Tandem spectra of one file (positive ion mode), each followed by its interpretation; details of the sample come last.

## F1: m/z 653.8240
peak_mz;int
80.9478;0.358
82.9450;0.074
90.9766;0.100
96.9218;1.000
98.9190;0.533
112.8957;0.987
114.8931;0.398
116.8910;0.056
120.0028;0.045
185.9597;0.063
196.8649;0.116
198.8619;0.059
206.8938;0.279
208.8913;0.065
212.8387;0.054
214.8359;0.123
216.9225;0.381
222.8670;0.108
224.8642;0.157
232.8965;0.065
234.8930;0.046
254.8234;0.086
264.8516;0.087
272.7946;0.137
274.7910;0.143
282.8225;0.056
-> Likely inorganic or metal-containing ion. Estimated probability 0.65. Eluted at 36 s.

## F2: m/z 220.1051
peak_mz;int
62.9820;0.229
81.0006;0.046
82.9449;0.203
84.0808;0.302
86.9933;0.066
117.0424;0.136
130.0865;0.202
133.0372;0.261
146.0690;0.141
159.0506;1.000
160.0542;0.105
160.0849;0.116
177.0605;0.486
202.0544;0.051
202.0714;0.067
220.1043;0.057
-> Neutral losses: C2H4O2 to 160.0849. Fragments with one fitting formula: 130.0865 C6H12NO2+, 84.0808 C5H10N+. Commonly read as 84.0808 (lysine or pipecolate immonium), though other structures fit. Eluted at 37 s.

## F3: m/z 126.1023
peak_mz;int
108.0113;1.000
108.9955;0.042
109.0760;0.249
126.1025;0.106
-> Ion formula probably C6H12N3+. A better scan would help confirm this. Eluted at 37 s.

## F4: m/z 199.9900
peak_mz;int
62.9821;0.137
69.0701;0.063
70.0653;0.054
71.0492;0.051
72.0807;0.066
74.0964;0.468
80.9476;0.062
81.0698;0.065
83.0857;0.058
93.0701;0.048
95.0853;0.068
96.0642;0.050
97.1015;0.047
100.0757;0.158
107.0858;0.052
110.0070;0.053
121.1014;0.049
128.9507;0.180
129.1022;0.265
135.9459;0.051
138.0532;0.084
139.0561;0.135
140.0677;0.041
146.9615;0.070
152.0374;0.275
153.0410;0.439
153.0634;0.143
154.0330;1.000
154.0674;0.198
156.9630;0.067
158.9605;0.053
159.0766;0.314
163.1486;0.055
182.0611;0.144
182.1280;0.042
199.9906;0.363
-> Unknown. Eluted at 38 s.

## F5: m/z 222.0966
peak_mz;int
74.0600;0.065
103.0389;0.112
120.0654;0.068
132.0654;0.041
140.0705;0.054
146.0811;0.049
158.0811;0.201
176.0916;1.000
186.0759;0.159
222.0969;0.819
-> Tentatively avenic acid B, O=C(O)C(O)CCNC(CCO)C(=O)O (C8H15NO6, [M+H]+). Likely class: Carboxylic acids and derivatives. Estimated probability 0.54. Eluted at 40 s.
Peak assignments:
- 74.0600 C3H8NO+ (loss of C5H8O5)
- 103.0389 C4H7O3+ (loss of C4H9NO3)
- 120.0654 C4H10NO3+ (loss of C4H6O3)
- 132.0654 C5H10NO3+ (loss of C3H6O3)
- 140.0705 C7H10NO2+ (loss of CH6O4)
- 146.0811 C6H12NO3+ (loss of C2H4O3)
- 158.0811 C7H12NO3+ (loss of CH2O2 + H2O)
- 176.0916 C7H14NO4+ (loss of CH2O2)
- 186.0759 C8H12NO4+ (loss of 2 H2O)
- 222.0969 C8H16NO6+ precursor
Structure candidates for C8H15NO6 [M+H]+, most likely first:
- avenic acid B, O=C(O)C(O)CCNC(CCO)C(=O)O: 0.54
- not listed: 0.46

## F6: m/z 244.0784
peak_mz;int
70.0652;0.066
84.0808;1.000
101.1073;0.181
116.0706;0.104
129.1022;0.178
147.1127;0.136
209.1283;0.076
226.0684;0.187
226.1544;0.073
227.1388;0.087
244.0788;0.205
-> Likely formula C8H15NO6 ([M+Na]+, ion C8H15NNaO6+). A better scan would help confirm this. Estimated probability 0.74. Eluted at 40 s.
Peak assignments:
- 70.0652 C4H8N+ (loss of C4H7NaO6)
- 84.0808 C5H10N+ (loss of C3H5NaO6)
- 116.0706 C5H10NO2+ (loss of C3H5NaO4)
- 226.0684 C8H13NNaO5+ (loss of H2O)
- 244.0788 C8H15NNaO6+ precursor
Structure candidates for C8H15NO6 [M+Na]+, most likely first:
- N-Acetyl-D-Mannosamine, CC(=O)NC(C=O)C(O)C(O)C(O)CO: 0.17
- N-acetylglucosamine, CC(=O)NC1C(O)OC(CO)C(O)C1O: 0.09
- not listed: 0.74

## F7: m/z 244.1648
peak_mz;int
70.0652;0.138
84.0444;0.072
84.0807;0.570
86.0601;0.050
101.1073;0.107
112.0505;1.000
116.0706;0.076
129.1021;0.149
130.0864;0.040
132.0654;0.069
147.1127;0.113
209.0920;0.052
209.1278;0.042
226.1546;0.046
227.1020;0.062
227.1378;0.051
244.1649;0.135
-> [M+H]+ of C11H21N3O3; a weak lead is Lysylproline, NCCCCC(N)C(=O)N1CCCC1C(=O)O or something close to it. Likely class: Carboxylic acids and derivatives. Estimated probability 0.59. Eluted at 41 s.
Peak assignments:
- 70.0652 C4H8N+ (loss of C7H14N2O3)
- 84.0444 C4H6NO+ (loss of C7H16N2O2)
- 84.0807 C5H10N+ (loss of C6H12N2O3)
- 86.0601 C4H8NO+ (loss of C7H14N2O2)
- 101.1073 C5H13N2+ (loss of C6H9NO3)
- 112.0505 C4H6N3O+ (loss of C7H16O2)
- 116.0706 C5H10NO2+ (loss of C6H12N2O)
- 129.1021 C6H13N2O+ (loss of C5H9NO2)
- 130.0864 C6H12NO2+ (loss of C5H10N2O)
- 132.0654 C5H10NO3+ (loss of C6H12N2)
- 147.1127 C6H15N2O2+ (loss of C5H7NO)
- 209.1278 C11H17N2O2+ (loss of H2O + NH3)
- 226.1546 C11H20N3O2+ (loss of H2O)
- 244.1649 C11H22N3O3+ precursor
Structure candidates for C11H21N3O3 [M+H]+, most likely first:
- Lysylproline, NCCCCC(N)C(=O)N1CCCC1C(=O)O: 0.23
- not listed: 0.77

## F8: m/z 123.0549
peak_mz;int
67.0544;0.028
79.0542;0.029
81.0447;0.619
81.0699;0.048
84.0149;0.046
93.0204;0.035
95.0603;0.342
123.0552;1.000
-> [M+H-H2O]+ of C6H8N2O2, probably imidazole propionate, O=C(O)CCc1c[nH]cn1. Estimated probability 0.79. Eluted at 43 s.
Peak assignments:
- 67.0544 C5H7+ (loss of CN2O)
- 81.0447 C4H5N2+ (loss of C2H2O)
- 95.0603 C5H7N2+ (loss of CO)
- 123.0552 C6H7N2O+ precursor
Structure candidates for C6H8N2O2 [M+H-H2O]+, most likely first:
- imidazole propionate, O=C(O)CCc1c[nH]cn1: 0.79
- not listed: 0.21

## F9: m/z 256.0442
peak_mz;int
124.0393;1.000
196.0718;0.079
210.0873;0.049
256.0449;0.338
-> Composition C10H10NO7+; not identified further. A better scan would help confirm this. Estimated probability 0.92. Eluted at 48 s.
Peak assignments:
- 124.0393 C6H6NO2+ (loss of C4H4O5)
- 256.0449 C10H10NO7+ precursor
Structure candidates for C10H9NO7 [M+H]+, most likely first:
- O=C(OC(C(=O)O)C(O)C(=O)O)c1cccnc1 (in silico): 0.07
- 2,5,6-trihydroxy-2-pyridin-3-yl-1,3-dioxepane-4,7-dione, O=C1OC(O)(c2cccnc2)OC(=O)C(O)C1O: 0.04
- O=C(OC(C(=O)O)C(O)C(=O)O)c1ccncc1 (in silico): 0.04
- not listed: 0.85

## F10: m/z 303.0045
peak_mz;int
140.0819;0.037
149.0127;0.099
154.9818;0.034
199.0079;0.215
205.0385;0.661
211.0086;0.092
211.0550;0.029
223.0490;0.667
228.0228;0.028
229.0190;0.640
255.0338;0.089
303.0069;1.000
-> Neutral losses: SO3 to 223.0490. Eluted at 53 s.

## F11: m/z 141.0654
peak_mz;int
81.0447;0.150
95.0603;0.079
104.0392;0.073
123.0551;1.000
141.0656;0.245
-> Tentatively imidazole propionate, O=C(O)CCc1c[nH]cn1 (C6H8N2O2, [M+H]+). Likely class: Azoles. Estimated probability 0.53. Eluted at 55 s.
Peak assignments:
- 81.0447 C4H5N2+ (loss of C2H4O2)
- 95.0603 C5H7N2+ (loss of CH2O2)
- 123.0551 C6H7N2O+ (loss of H2O)
- 141.0656 C6H9N2O2+ precursor
Structure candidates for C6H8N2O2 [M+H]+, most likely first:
- imidazole propionate, O=C(O)CCc1c[nH]cn1: 0.53
- 2-(1,2-dihydropyrazin-2-yl)acetic acid, O=C(O)CC1C=NC=CN1: 0.05
- not listed: 0.42

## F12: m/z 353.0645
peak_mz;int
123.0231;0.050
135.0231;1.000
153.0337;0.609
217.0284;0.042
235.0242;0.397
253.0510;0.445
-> Unknown. Eluted at 83 s.

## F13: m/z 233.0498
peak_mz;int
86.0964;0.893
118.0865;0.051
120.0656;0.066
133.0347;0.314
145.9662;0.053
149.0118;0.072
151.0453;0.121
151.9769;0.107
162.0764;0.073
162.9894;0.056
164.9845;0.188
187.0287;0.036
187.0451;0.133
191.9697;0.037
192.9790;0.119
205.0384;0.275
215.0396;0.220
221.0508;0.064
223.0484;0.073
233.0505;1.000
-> Neutral losses: H2O to 215.0396, CH2O2 to 187.0451. Fragments with one fitting formula: 162.0764 C6H12NO4+. Eluted at 84 s.

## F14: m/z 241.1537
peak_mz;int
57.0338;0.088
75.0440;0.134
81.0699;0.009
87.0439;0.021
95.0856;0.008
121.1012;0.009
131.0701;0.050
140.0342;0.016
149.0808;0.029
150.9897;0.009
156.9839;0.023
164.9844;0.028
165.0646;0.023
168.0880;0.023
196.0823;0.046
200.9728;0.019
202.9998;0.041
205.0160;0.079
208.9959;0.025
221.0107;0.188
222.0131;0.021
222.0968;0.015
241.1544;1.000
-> Fragments with one fitting formula: 168.0880 C6H10N5O+, 140.0342 C6H6NO3+, 131.0701 C6H11O3+, 87.0439 C4H7O2+, 75.0440 C3H7O2+, 57.0338 C3H5O+. Eluted at 85 s.

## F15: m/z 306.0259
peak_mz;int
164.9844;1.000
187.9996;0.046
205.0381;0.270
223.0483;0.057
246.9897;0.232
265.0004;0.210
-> Reads as iron adduct ion (FeC10H15N2O4Na+). Estimated probability 0.63. Eluted at 86 s.

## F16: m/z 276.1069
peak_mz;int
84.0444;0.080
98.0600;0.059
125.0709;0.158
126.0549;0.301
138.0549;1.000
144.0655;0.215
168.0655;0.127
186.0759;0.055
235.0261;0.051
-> [M+H-H2O]+ of C11H19NO8, probably N-Acetylmuramic Acid, CC(=O)NC1C(O)OC(CO)C(O)C1OC(C)C(=O)O. Likely class: Organooxygen compounds. Estimated probability 0.77. Eluted at 91 s.
Peak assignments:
- 84.0444 C4H6NO+ (loss of C7H12O6)
- 98.0600 C5H8NO+ (loss of C6H10O6)
- 126.0549 C6H8NO2+ (loss of C5H10O5)
- 138.0549 C7H8NO2+ (loss of C4H10O5)
- 144.0655 C6H10NO3+ (loss of C5H8O4)
- 168.0655 C8H10NO3+ (loss of C3H8O4)
- 186.0759 C8H12NO4+ (loss of C3H6O3)
Structure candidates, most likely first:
- N-Acetylmuramic Acid, CC(=O)NC1C(O)OC(CO)C(O)C1OC(C)C(=O)O as [M+H-H2O]+: 0.77
- CC(O)=NC1C2OCC(O2)C(O)C1OC(C)C(=O)O as [M+H]+: 0.13
- not listed: 0.10

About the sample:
Organism or sample type: Nasua nasua
MS platform: Q Exactive
Extract: 50% methanol
Method: LC-MS/MS, Q Exactive, DDA
Material: feces
Dataset: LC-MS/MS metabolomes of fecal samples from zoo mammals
Tags: Feces
MassIVE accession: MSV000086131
